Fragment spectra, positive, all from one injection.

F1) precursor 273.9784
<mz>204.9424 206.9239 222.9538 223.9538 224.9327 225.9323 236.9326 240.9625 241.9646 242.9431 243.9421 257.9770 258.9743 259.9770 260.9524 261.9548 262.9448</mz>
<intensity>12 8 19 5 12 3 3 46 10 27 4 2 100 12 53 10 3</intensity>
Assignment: Likely inorganic or metal-containing ion. Confidence 0.80. Observed at 1079 s.

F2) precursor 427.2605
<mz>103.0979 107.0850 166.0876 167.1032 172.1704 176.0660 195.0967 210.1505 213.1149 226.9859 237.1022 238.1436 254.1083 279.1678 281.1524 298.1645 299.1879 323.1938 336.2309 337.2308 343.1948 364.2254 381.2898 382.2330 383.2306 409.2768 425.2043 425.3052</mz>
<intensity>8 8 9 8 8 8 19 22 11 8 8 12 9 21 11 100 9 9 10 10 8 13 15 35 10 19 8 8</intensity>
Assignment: By mass alone: 103.0979 C3H11N4+. No formula scored well. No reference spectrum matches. Observed at 1222 s.

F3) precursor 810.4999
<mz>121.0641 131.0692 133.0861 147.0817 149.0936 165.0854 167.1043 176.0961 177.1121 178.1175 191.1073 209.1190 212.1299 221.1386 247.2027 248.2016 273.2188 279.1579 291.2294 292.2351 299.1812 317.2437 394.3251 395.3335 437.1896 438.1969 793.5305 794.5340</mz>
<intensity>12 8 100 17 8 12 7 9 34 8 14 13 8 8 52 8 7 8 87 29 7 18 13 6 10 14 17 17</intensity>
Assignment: Tentative composition C43H72NO13+. Confidence 0.51. Observed at 685 s.
Peak assignments: 121.0641 C8H9O+; 131.0692 C6H11O3+; 133.0861 C6H13O3+; 147.0817 C10H11O+; 177.1121 C8H17O4+; 191.1073 C12H15O2+; 209.1190 C12H17O3+; 212.1299 C11H18NO3+; 221.1386 C10H21O5+; 247.2027 C17H27O+; 248.2016 C16H26NO+; 273.2188 C19H29O+; 279.1579 C16H23O4+; 291.2294 C19H31O2+; 299.1812 C23H23+; 317.2437 C21H33O2+; 395.3335 C28H43O+; 437.1896 C33H25O+; 438.1969 C18H32NO11+

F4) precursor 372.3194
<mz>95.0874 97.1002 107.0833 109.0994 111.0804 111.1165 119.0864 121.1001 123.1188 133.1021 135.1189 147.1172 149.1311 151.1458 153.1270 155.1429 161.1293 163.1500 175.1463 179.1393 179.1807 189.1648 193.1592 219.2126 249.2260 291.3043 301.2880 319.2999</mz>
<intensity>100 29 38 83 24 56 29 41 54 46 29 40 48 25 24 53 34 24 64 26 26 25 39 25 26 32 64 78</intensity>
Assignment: By mass alone: 163.1500 C12H19+, 111.1165 C8H15+, 97.1002 C7H13+, 95.0874 C7H11+. No formula scored well. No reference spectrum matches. Observed at 695 s.

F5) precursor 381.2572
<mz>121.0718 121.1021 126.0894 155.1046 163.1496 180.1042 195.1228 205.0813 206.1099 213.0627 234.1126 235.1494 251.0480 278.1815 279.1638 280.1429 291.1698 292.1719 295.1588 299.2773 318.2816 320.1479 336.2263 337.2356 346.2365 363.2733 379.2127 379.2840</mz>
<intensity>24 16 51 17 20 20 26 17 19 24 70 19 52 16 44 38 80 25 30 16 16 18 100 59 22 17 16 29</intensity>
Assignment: By mass alone: 163.1496 C12H19+, 121.1021 C9H13+. No formula scored well. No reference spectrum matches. Observed at 707 s.

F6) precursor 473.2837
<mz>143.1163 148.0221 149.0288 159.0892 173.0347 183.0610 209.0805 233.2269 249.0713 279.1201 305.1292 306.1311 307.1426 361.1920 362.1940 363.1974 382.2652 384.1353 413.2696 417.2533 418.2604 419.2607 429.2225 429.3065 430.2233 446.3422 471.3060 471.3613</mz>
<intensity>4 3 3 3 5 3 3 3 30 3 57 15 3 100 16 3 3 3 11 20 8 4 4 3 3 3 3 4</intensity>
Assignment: Tentative formulas, best first: C27H41N2O3S+, score 0.09. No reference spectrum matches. Observed at 778 s.

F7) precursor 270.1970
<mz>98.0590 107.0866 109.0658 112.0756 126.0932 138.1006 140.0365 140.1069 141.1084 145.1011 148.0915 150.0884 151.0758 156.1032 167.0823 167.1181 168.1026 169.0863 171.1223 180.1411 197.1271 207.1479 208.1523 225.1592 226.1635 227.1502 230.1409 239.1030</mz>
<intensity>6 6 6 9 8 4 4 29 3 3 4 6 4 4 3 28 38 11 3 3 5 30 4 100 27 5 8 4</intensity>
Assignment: By mass alone: 107.0866 C8H11+. No formula scored well. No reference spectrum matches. Observed at 728 s.

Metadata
Study organism: Colostethus panamansis
MS platform: maXis
Setting: dorsal skin
Medium: R2A broth
Extract: ethyl acetate
Study: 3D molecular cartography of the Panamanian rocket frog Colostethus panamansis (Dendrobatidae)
